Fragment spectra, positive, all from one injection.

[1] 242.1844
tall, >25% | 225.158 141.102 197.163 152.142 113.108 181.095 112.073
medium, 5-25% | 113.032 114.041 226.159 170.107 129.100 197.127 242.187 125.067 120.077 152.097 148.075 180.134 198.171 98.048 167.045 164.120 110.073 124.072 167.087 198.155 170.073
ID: Ion C12H24N3O2+, likely [M+H]+ of C12H23N3O2; structure open. (p = 0.83). Retention time: 0.6 min.
Candidates for C12H23N3O2 [M+H]+, with the chance of each: 3-(4-aminobutyl)-6-(2-methylpropyl)piperazine-2,5-dione, CC(C)CC1NC(=O)C(CCCCN)NC1=O 0.25; 3-(4-aminobutyl)-6-[(2S)-butan-2-yl]piperazine-2,5-dione, CCC(C)C1NC(=O)C(CCCCN)NC1=O (in silico) 0.06; other 0.69
Peaks: 113.108 C6H13N2+; 120.077 C3H10N3O2+; 129.100 C6H13N2O+; 141.102 C7H13N2O+; 152.142 C10H18N+ (loss of C2H6N2O2); 197.127 C10H17N2O2+ (loss of C2H7N); 197.163 C11H21N2O+ (loss of CH3NO); 225.158 C12H21N2O2+ (loss of NH3); 242.187 precursor

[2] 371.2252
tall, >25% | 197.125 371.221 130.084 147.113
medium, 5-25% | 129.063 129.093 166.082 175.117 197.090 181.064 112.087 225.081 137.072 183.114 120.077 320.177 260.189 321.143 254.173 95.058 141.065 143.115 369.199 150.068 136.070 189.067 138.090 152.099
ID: Ion formula probably C17H31N4O5+. This scan alone may not settle the call. Retention time: 0.6 min.

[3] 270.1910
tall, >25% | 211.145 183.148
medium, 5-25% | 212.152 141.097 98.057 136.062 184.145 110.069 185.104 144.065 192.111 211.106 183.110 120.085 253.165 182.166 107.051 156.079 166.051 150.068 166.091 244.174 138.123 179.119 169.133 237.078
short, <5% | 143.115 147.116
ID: Ion formula probably C12H24N5O2+. (p = 0.66). Retention time: 0.7 min.
Candidates for C12H23N5O2 [M+H]+, with the chance of each: cyclo(L-Leu-Arg), CC(C)CC1NC(=O)C(CCCNC(=N)N)NC1=O 0.40; CCC(C)C1NC(=O)C(CCCNC(=N)N)NC1=O (in silico) 0.03; other 0.57
Peaks: 169.133 C9H17N2O+; 183.148 C10H19N2O+ (loss of C2H5N3O); 192.111 C10H14N3O+ (loss of C2H10N2O); 244.174 C10H22N5O2+ (loss of C2H2); 253.165 C12H21N4O2+ (loss of NH3)

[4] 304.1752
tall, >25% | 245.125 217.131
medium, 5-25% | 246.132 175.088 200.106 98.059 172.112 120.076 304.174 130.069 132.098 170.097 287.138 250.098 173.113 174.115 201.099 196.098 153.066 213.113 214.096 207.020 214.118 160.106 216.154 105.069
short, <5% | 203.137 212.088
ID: Likely N=C(N)NCCCC1NC(=O)C(Cc2ccccc2)NC1=O or a close isomer (C15H21N5O2, [M+H]+). (p = 0.70). Retention time: 0.8 min.
Candidates for C15H21N5O2 [M+H]+, with the chance of each: N=C(N)NCCCC1NC(=O)C(Cc2ccccc2)NC1=O 0.70; other 0.30
Peaks: 98.059 C5H8NO+; 105.069 C8H9+; 120.076 C3H10N3O2+; 153.066 C7H9N2O2+; 160.106 C6H14N3O2+; 172.112 C12H14N+; 200.106 C13H14NO+; 213.113 C12H13N4+ (loss of C3H9NO2); 214.096 C12H12N3O+ (loss of C3H10N2O); 217.131 C13H17N2O+ (loss of C2H5N3O); 304.174 precursor

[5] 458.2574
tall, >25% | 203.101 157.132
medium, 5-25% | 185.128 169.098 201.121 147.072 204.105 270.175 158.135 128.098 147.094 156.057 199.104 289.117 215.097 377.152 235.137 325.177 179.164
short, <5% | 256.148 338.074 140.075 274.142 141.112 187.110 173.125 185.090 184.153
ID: Ion formula probably C20H36N5O7+. This ion alone may not settle the call. (p = 0.57). Retention time: 1.1 min.
Peaks: 141.112 C6H13N4+; 157.132 C8H17N2O+; 184.153 C8H18N5+; 185.090 C8H13N2O3+; 185.128 C9H17N2O2+; 187.110 C13H15O+; 201.121 C9H17N2O3+; 203.101 C8H15N2O4+; 215.097 C4H15N4O6+; 235.137 C8H19N4O4+; 256.148 C8H22N3O6+; 270.175 C8H24N5O5+

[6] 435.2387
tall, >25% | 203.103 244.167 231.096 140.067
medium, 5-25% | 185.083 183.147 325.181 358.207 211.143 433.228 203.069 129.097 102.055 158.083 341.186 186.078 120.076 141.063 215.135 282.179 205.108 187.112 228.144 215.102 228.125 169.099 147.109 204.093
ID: Reads as magnesium adduct ion (MgC15H38N3O8Na+). (p = 0.59). Retention time: 2.0 min.

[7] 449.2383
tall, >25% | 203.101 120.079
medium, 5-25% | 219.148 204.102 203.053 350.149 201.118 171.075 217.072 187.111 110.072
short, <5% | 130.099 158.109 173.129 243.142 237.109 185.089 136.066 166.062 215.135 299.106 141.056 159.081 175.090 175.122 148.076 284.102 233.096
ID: Ion C22H33N4O6+, likely [M+H]+ of C22H32N4O6; structure open. This scan alone may not settle the call. (p = 0.75). Retention time: 2.5 min.
Candidates for C22H32N4O6 [M+H]+, with the chance of each: CCC(C)C(NC(=O)CN)C(=O)N1CCCC1C(=O)NC(Cc1ccc(O)cc1)C(=O)O (in silico) 0.12; other 0.88
Peaks: 120.079 C8H10N+; 171.075 C7H11N2O3+; 187.111 C13H15O+; 203.053 C8H11O6+; 203.101 C8H15N2O4+; 219.148 C13H19N2O+; 243.142 C10H19N4O3+; 350.149 C20H20N3O3+ (loss of C2H13NO3)

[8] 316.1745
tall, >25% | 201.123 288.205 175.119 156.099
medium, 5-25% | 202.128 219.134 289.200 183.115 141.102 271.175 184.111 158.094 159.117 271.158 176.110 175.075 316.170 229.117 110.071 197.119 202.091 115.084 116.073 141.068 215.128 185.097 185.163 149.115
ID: Ion formula probably C15H26NO6+. This spectrum alone may not be enough to confirm it. Some main peaks are unassigned, so the spectrum may be mixed. Retention time: 2.5 min.

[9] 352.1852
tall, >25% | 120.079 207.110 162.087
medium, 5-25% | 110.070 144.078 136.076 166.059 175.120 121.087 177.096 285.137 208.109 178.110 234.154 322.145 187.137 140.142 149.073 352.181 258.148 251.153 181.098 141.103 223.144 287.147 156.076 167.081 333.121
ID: Ion formula probably C17H26N3O5+. (p = 0.59). Retention time: 2.6 min.
Candidates for C17H25N3O5 [M+H]+, with the chance of each: Ser-Phe-Val, CC(C)C(NC(=O)C(Cc1ccccc1)NC(=O)C(N)CO)C(=O)O 0.34; Phe-Ser-Val, CC(C)C(NC(=O)C(CO)NC(=O)C(N)Cc1ccccc1)C(=O)O 0.07; CC(C)C(NC(=O)C(Cc1ccccc1)NC(=O)C(O)CN)C(=O)O 0.07; other 0.52
Peaks: 110.070 C5H8N3+; 120.079 C8H10N+; 136.076 C8H10NO+; 140.142 C9H18N+; 156.076 C6H10N3O2+; 166.059 C7H8N3O2+; 167.081 C8H11N2O2+; 207.110 C11H15N2O2+; 223.144 C12H19N2O2+; 258.148 C16H20NO2+ (loss of CH6N2O3); 352.181 precursor

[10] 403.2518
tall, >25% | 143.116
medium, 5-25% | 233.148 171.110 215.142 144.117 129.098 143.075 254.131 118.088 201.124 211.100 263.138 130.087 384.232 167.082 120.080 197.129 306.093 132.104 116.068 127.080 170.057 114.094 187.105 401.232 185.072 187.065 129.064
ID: By mass alone: 120.080 C8H10N+, 116.068 C5H10NO2+. No formula scored well. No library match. Retention time: 2.6 min.

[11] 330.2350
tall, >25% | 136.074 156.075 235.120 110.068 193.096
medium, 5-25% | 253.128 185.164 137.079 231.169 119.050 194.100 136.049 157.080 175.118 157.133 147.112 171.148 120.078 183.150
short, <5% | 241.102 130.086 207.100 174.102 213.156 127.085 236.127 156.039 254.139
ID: Ion formula probably C16H32N3O4+. This scan alone may not settle the call. (p = 0.72). Retention time: 2.7 min.
Candidates for C16H31N3O4 [M+H]+, with the chance of each: Leu-Val-Val, CC(C)CC(N)C(=O)NC(C(=O)NC(C(=O)O)C(C)C)C(C)C 0.10; Val-Ile-Val, CCC(C)C(NC(=O)C(N)C(C)C)C(=O)NC(C(=O)O)C(C)C 0.04; Ile-Val-Val, CCC(C)C(N)C(=O)NC(C(=O)NC(C(=O)O)C(C)C)C(C)C 0.03; other 0.83
Peaks: 127.085 C6H11N2O+; 130.086 C6H12NO2+; 136.049 C6H6N3O+; 136.074 C8H10NO+; 147.112 C6H15N2O2+; 156.075 C6H10N3O2+; 157.133 C8H17N2O+; 171.148 C9H19N2O+; 174.102 C10H12N3+; 185.164 C10H21N2O+; 231.169 C11H23N2O3+ (loss of C5H9NO)

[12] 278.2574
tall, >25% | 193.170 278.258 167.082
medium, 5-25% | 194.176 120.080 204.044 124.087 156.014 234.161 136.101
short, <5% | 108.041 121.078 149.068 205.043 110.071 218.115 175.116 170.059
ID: Tentative formulas, best first: C17H32N3+ (score 0.27, explains 40%). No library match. Retention time: 2.8 min.

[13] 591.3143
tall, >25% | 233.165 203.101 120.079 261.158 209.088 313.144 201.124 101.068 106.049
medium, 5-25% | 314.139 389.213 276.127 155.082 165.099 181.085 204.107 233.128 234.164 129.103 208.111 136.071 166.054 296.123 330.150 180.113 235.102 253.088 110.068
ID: By mass alone: 106.049 C3H8NO3+. No formula scored well. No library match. Retention time: 2.8 min.

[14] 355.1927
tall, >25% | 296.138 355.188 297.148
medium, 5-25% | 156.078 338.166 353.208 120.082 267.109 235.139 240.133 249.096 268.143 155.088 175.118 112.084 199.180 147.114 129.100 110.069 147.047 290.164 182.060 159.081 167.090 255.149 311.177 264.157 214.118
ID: Losses from the precursor: NH3 to 338.166. No formula scored well. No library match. Retention time: 2.9 min.

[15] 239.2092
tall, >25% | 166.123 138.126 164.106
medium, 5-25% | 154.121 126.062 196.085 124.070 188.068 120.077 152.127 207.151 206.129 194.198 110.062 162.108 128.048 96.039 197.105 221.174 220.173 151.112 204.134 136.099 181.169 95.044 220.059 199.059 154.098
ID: No formula scored well. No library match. Retention time: 3.2 min.

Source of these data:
Source given for the study: animalia
Instrument: maXis
Preparation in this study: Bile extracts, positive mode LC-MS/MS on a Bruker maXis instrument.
This injection: method: positive mode LC-MS/MS, maXis; material: intestine
Project: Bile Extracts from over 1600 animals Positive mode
